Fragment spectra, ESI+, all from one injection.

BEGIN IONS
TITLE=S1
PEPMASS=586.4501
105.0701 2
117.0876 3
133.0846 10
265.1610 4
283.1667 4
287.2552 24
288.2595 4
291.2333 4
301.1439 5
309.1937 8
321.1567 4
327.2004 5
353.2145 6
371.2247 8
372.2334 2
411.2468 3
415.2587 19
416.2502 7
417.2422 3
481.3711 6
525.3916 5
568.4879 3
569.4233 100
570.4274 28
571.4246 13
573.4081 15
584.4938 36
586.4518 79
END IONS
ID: C29H64NO10+; most likely C29H60O10 as [M+NH4]+. No structure assigned. A better scan would help confirm this. It comes off at 1511 s.
Peak assignments: m/z 586.4518 C29H64NO10+ precursor; m/z 569.4233 C29H61O10+ (NH3 lost); m/z 525.3916 C27H57O9+ (C2H7NO lost); m/z 481.3711 C25H53O8+; m/z 416.2502 C17H38NO10+; m/z 371.2247 C16H35O9+; m/z 327.2004 C14H31O8+; m/z 291.2333 C19H31O2+; m/z 287.2552 C17H35O3+; m/z 283.1667 C19H23O2+; m/z 133.0846 C6H13O3+
Candidates for C29H60O10 [M+NH4]+, with the chance of each: CCCCCCCCCCCOCCOCCOCCOCCOCCOCCOCCOCCOCCO, p=0.35; none of these, p=0.65

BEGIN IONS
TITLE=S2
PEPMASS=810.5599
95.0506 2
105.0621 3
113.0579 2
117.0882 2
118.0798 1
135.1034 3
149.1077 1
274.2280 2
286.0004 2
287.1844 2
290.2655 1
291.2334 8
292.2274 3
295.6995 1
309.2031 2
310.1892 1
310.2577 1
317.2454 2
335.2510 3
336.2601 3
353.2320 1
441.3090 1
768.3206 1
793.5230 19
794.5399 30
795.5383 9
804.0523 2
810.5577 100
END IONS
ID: C41H80NO14+; most likely C41H76O14 as [M+NH4]+. No structure assigned. A better scan would help confirm this. It comes off at 1507 s.
Peak assignments: m/z 810.5577 C41H80NO14+ precursor; m/z 793.5230 C41H77O14+ (NH3 lost); m/z 353.2320 C20H33O5+; m/z 317.2454 C21H33O2+; m/z 309.2031 C18H29O4+; m/z 292.2274 C18H30NO2+; m/z 291.2334 C19H31O2+; m/z 290.2655 C16H36NO3+; m/z 287.1844 C15H27O5+; m/z 286.0004 C6H8NO12+; m/z 113.0579 C6H9O2+; m/z 95.0506 C6H7O+
Candidates for C41H76O14 [M+NH4]+, with the chance of each: CCCCCCCCCc1ccc(OCCOCCOCCOCCOCCOCCOCCOCCOCCOCCOCCOCCOCCO)cc1, p=0.42; CCC(C)CCC(CC)c1ccc(OCCOCCOCCOCCOCCOCCOCCOCCOCCOCCOCCOCCOCCO)cc1, p=0.03; none of these, p=0.55

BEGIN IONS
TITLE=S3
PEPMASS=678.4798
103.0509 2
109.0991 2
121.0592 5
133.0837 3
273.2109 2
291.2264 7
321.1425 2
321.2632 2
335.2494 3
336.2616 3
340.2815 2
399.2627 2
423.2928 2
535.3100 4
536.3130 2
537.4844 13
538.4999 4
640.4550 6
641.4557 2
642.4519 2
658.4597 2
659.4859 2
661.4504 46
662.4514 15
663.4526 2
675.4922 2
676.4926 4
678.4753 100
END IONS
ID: Composition C35H68NO11+; not identified further. A better scan would help confirm this. It comes off at 1508 s.
Peak assignments: m/z 678.4753 C35H68NO11+ precursor; m/z 661.4504 C35H65O11+ (NH3 lost); m/z 640.4550 C32H66NO11+ (C3H2 lost); m/z 537.4844 C34H65O4+; m/z 535.3100 C26H47O11+; m/z 423.2928 C21H43O8+; m/z 340.2815 C20H38NO3+; m/z 133.0837 C6H13O3+

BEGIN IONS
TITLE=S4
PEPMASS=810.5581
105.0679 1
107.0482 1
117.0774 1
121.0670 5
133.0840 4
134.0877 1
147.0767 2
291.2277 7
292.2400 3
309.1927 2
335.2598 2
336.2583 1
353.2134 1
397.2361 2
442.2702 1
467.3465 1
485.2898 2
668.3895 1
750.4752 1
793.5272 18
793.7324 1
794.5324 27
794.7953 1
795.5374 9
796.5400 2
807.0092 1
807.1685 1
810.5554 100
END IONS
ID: C41H80NO14+; most likely C41H76O14 as [M+NH4]+. No structure assigned. It comes off at 1510 s.
Peak assignments: m/z 810.5554 C41H80NO14+ precursor; m/z 793.5272 C41H77O14+ (NH3 lost); m/z 668.3895 C31H58NO14+; m/z 485.2898 C22H45O11+; m/z 397.2361 C25H33O4+; m/z 291.2277 C19H31O2+; m/z 133.0840 C6H13O3+; m/z 105.0679 C8H9+
Candidates for C41H76O14 [M+NH4]+, with the chance of each: CCCCCCCCCc1ccc(OCCOCCOCCOCCOCCOCCOCCOCCOCCOCCOCCOCCOCCO)cc1, p=0.52; CCC(C)CCC(CC)c1ccc(OCCOCCOCCOCCOCCOCCOCCOCCOCCOCCOCCOCCOCCO)cc1, p=0.04; none of these, p=0.44

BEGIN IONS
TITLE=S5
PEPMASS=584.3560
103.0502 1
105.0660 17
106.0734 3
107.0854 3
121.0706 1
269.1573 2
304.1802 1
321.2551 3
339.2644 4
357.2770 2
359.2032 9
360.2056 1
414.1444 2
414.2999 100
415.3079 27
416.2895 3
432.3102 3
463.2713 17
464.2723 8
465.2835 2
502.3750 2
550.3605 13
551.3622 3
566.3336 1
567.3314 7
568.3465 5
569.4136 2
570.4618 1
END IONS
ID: Losses from the precursor: H2S to 550.3605. Ranked ion formulas (unconfirmed): C29H50N3O9+ 0.47. It comes off at 1473 s.

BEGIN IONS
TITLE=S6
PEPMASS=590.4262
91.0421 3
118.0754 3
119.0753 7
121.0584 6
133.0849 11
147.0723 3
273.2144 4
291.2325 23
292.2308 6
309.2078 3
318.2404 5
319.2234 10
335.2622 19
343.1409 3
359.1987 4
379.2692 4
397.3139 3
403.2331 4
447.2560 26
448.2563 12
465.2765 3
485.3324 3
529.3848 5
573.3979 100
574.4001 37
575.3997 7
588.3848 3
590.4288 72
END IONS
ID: Ion formula probably C31H60NO9+. It comes off at 1520 s.
Peak assignments: m/z 590.4288 C31H60NO9+ precursor; m/z 573.3979 C31H57O9+ (NH3 lost); m/z 448.2563 C21H38NO9+; m/z 447.2560 C22H39O9+; m/z 403.2331 C20H35O8+; m/z 379.2692 C19H39O7+; m/z 319.2234 C20H31O3+; m/z 318.2404 C20H32NO2+; m/z 291.2325 C19H31O2+
Candidates for C31H56O9 [M+NH4]+, with the chance of each: CCCCCCCCCc1ccc(OCCOCCOCCOCCOCCOCCOCCOCCO)cc1, p=0.13; CCCCCCC(C)(C)c1ccc(OCCOCCOCCOCCOCCOCCOCCOCCO)cc1, p=0.07; none of these, p=0.80

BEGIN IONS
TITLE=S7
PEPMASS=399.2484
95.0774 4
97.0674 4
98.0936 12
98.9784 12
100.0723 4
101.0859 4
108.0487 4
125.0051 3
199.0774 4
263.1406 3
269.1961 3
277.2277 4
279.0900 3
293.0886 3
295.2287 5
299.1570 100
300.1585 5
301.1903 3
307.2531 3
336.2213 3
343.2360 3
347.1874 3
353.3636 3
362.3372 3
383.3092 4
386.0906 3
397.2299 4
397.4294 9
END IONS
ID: Tentatively Tri(butoxyethyl)phosphate, CCCCOCCOP(=O)(OCCOCCCC)OCCOCCCC (C18H39O7P, [M+H]+). A better scan would help confirm this. It comes off at 1453 s.
Peak assignments: m/z 299.1570 C12H28O6P+; m/z 295.2287 C18H31O3+
Candidates for C18H39O7P [M+H]+, with the chance of each: Tri(butoxyethyl)phosphate, CCCCOCCOP(=O)(OCCOCCCC)OCCOCCCC, p=0.54; none of these, p=0.46

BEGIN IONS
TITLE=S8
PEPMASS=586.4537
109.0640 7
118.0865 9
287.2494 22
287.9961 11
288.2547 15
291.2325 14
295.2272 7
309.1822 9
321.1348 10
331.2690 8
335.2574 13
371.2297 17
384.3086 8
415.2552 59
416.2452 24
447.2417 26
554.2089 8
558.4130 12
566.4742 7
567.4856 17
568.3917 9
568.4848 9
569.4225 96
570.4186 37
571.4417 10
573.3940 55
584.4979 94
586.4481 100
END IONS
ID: Ion formula probably C29H64NO10+. A better scan would help confirm this. It comes off at 1518 s.

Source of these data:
Organism or sample type: Bacillus subtilis
Instrument: micrOTOF-Q II
Preparation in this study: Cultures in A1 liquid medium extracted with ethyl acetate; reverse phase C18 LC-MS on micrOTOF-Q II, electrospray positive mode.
Extract: ethyl acetate
Insecticidal activity class: A
Method: C18 reverse phase, ESI positive, micrOTOF-Q II
Medium: A1 liquid medium
Material: bacterial culture extract
Title: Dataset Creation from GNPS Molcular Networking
Tags: Marine, Bacteria
